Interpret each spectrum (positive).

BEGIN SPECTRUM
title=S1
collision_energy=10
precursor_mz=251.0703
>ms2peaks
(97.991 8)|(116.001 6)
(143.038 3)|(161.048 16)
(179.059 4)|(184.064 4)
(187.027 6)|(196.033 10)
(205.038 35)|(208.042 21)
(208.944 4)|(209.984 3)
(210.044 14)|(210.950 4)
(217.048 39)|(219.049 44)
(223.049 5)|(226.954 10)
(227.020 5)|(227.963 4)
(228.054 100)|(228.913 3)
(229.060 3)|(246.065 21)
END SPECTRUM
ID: Likely metal adduct ion.

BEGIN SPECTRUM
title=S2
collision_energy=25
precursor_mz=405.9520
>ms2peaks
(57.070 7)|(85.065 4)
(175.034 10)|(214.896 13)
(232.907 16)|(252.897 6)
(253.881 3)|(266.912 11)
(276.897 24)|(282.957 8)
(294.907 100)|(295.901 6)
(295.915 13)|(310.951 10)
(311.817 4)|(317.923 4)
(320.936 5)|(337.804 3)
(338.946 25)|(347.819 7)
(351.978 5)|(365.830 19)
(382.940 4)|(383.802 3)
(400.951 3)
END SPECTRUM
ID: Likely inorganic or metal-containing ion.

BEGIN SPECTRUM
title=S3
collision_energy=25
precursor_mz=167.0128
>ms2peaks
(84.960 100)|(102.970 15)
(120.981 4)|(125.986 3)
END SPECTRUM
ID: Likely inorganic or metal-containing ion.

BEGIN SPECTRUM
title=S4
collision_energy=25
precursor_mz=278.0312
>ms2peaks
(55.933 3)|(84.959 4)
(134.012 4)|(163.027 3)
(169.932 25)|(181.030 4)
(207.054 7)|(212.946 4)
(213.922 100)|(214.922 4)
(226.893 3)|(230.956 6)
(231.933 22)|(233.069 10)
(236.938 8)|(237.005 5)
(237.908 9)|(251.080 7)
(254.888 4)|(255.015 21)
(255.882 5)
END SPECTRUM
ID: Likely inorganic or metal-containing ion.

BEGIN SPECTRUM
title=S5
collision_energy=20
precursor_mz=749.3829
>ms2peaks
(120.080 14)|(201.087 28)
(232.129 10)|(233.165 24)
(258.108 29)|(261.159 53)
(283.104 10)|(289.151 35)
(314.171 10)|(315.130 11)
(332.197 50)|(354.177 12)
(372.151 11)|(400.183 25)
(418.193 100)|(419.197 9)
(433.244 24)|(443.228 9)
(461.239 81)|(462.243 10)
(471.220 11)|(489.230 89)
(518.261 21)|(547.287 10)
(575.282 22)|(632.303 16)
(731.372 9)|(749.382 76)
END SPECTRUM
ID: Likely formula C34H52N8O11 ([M+H]+, ion C34H53N8O11+).

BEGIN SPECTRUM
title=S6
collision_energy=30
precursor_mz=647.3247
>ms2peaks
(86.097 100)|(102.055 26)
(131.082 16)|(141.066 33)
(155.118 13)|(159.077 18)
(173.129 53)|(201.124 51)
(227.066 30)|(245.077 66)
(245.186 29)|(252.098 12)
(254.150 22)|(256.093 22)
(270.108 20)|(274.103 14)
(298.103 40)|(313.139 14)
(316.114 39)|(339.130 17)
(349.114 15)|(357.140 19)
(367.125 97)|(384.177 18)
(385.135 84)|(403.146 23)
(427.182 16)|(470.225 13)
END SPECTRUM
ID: Ion formula probably C27H47N6O12+.

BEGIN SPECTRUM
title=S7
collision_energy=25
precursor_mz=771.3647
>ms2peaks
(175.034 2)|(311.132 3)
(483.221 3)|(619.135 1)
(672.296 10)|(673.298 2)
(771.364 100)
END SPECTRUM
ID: Likely formula C34H52N8O11 ([M+Na]+, ion C34H52N8NaO11+). This ion alone may not settle the call.

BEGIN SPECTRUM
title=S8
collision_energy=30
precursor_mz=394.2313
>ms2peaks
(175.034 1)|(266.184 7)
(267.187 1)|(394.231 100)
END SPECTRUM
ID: Ion formula probably C18H33N3NaO5+.

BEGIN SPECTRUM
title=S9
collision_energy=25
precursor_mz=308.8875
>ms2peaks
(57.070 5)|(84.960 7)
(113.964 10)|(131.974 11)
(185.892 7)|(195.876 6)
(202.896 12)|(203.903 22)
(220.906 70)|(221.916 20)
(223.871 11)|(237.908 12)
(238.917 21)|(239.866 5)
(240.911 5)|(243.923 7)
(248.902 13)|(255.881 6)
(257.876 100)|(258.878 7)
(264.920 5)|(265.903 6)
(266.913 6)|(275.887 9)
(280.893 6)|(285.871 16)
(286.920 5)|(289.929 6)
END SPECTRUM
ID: Likely inorganic or metal-containing ion.

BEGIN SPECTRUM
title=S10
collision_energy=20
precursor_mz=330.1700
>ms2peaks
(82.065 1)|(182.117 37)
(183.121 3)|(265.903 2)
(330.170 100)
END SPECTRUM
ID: [M+H]+ of C19H23NO4; best candidate, uncertain: Methylecgonine cinnamate, COC(=O)C1C(OC(=O)C=Cc2ccccc2)CC2CCC1N2C.
Possible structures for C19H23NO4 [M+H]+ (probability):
  0.69 Methylecgonine cinnamate, COC(=O)C1C(OC(=O)C=Cc2ccccc2)CC2CCC1N2C
  0.31 none of these

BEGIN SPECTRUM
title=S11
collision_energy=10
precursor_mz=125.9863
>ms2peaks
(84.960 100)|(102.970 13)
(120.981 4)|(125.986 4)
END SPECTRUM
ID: Probably not a sample metabolite as such: calcium adduct ion, CaC3H4NO2+.

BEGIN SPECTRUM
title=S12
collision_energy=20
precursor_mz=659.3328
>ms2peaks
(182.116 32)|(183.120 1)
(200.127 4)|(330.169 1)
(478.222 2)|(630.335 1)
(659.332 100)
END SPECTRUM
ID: Likely formula C38H46N2O8 ([M+H]+, ion C38H47N2O8+).

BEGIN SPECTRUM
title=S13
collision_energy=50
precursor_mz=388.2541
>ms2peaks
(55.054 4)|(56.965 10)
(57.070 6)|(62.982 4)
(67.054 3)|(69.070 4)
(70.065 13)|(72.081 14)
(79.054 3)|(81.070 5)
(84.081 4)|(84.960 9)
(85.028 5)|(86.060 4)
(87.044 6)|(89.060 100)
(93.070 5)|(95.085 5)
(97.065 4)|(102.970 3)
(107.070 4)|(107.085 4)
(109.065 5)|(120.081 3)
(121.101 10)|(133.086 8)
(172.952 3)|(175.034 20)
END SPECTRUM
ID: Likely Octaethylene glycol, OCCOCCOCCOCCOCCOCCOCCOCCO (C16H34O9, [M+NH4]+).
Possible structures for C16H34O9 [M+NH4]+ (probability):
  0.85 Octaethylene glycol, OCCOCCOCCOCCOCCOCCOCCOCCO
  0.15 none of these

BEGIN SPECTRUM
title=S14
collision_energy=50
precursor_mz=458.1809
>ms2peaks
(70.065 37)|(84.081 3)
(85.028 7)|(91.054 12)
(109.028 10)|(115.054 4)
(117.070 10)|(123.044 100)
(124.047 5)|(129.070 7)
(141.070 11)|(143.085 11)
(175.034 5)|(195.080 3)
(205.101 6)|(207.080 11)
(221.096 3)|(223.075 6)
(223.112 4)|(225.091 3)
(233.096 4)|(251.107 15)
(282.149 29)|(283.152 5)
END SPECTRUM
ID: Ion formula probably C24H28NO8+.

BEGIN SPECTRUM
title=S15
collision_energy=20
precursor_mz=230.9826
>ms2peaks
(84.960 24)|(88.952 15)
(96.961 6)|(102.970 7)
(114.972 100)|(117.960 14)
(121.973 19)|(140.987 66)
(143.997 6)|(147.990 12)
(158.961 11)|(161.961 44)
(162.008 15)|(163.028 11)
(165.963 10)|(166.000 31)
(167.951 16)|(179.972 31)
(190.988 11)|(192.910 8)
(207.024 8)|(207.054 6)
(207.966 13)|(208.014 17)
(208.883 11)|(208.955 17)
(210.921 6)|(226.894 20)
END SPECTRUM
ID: Likely inorganic or metal-containing ion.

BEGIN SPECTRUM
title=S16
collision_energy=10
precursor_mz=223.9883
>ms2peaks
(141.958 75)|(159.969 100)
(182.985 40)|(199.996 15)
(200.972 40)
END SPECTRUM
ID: Likely inorganic or metal-containing ion.

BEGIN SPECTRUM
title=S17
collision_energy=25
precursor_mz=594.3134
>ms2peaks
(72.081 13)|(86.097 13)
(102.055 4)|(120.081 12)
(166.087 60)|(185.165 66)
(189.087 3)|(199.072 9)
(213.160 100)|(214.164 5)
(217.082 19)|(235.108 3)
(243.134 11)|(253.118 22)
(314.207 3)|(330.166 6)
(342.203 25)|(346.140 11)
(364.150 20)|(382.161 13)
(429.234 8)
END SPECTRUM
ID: Ion formula probably C28H44N5O9+.
Possible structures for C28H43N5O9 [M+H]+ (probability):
  0.15 CC(C)CC(N)C(=O)NC(C(=O)NC(CCC(=O)O)C(=O)NC(C)C(=O)NC(Cc1ccc(O)cc1)C(=O)O)C(C)C
  0.08 CC(C)CC(NC(=O)C(NC(=O)C(N)CCC(=O)O)C(C)C)C(=O)NC(Cc1ccccc1)C(=O)NC(CO)C(=O)O
  0.04 CC(C)CC(N)C(=O)NC(Cc1ccc(O)cc1)C(=O)NC(CCC(=O)O)C(=O)NC(C(=O)NC(C)C(=O)O)C(C)C
  0.03 CC(C)CC(N)C(=O)NC(C(=O)NC(Cc1ccccc1)C(=O)NC(CCC(=O)O)C(=O)NC(CO)C(=O)O)C(C)C (in silico)
  0.70 none of these

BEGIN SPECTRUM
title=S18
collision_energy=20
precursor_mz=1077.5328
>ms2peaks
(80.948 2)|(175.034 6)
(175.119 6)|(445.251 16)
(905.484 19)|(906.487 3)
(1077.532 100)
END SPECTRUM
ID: Likely formula C46H72N14O16 ([M+H]+, ion C46H73N14O16+). Class: Polypeptides. A better scan would help confirm this.

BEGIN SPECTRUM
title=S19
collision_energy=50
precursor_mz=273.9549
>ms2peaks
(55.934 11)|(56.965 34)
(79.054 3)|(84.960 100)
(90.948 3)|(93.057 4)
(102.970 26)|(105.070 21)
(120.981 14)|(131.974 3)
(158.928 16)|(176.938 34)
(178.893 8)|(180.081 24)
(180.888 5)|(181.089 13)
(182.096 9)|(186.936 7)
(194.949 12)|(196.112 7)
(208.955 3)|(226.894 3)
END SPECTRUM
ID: Likely inorganic or metal-containing ion.

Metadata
Study organism: Homo sapiens
Study: Recurrent unidentified spectra of human plasma (consensus spectra)
